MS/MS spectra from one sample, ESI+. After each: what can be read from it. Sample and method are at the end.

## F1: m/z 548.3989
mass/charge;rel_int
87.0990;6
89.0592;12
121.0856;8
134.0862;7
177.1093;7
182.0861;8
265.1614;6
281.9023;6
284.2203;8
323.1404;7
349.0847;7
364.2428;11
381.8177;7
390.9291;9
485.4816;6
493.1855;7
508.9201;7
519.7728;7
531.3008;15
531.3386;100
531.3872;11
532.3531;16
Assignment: Low-mass fragments fit 121.0856 C5H13O3+, 89.0592 C4H9O2+. Eluted at 526 s.

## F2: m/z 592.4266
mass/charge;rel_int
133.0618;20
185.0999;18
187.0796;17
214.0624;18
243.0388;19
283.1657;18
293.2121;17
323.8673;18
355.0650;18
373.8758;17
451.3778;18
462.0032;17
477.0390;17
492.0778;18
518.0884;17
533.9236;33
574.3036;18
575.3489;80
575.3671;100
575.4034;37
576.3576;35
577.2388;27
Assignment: Not annotated. Eluted at 538 s.

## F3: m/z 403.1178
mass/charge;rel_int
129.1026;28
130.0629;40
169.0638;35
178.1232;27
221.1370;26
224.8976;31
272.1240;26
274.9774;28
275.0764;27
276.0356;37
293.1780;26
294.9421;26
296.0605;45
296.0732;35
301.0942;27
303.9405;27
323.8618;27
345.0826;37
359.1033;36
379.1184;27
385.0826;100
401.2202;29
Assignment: Candidate ion formulas, none certain: C20H23N2O3S2+, score 0.08. Eluted at 538 s.

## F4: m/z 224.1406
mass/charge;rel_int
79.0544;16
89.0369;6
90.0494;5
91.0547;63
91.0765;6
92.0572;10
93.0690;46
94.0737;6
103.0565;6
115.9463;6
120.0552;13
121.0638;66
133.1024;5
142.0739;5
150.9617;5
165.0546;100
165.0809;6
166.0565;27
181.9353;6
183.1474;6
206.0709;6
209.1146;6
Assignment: Candidate ion formulas, none certain: C11H18N3O2+, score 0.30. Low-mass fragments fit 91.0765 C4H11O2+. Eluted at 563 s.

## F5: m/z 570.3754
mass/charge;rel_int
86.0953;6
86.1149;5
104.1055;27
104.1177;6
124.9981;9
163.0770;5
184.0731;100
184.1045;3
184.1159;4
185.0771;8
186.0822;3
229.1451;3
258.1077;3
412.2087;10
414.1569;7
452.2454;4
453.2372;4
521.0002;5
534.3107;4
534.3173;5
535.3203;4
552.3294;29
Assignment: Low-mass fragments fit 104.1177 C4H14N3+, 104.1055 C5H14NO+, 86.0953 C5H12N+. Possible markers: 104.1055 (choline). Eluted at 565 s.

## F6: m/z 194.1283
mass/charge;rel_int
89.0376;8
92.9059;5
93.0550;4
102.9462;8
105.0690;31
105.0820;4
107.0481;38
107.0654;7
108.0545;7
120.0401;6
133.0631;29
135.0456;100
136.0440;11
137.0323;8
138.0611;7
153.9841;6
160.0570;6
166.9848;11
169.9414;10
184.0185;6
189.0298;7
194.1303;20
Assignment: Ion formula probably C10H16N3O+. This scan alone may not settle the call. Eluted at 571 s.

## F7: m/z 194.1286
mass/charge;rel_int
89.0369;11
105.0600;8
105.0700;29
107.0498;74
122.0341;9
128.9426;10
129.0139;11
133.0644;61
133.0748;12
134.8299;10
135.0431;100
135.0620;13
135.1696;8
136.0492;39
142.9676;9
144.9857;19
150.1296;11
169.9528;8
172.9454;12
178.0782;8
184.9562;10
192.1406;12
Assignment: Ion formula probably C10H16N3O+. This scan alone may not settle the call. Confidence 0.79. Eluted at 591 s.
Candidates for C10H15N3O [M+H]+, with the chance of each: Guanoxyfen, N=C(N)NCCCOc1ccccc1 (32%) | N-[2-(1H-imidazol-5-yl)ethyl]-3-methylbut-2-enamide, CC(C)=CC(=O)NCCc1cnc[nH]1 (7%) | none of these (61%)
Fragment ions: 89.0369 = C7H5+ | 105.0700 = C8H9+ (loss of C2H7N3O) | 107.0498 = C7H7O+ (loss of C3H9N3) | 122.0341 = C5H4N3O+ (loss of C5H12) | 133.0644 = C9H9O+ (loss of CH7N3) | 133.0748 = C8H9N2+ (loss of C2H7NO)

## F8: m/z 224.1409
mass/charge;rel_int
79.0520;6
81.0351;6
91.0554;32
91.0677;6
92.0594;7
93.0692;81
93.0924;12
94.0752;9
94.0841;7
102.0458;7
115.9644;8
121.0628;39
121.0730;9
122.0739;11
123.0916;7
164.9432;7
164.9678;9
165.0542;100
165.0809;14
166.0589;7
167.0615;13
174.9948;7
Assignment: Candidate ion formulas, none certain: C11H18N3O2+, score 0.15. Eluted at 611 s.
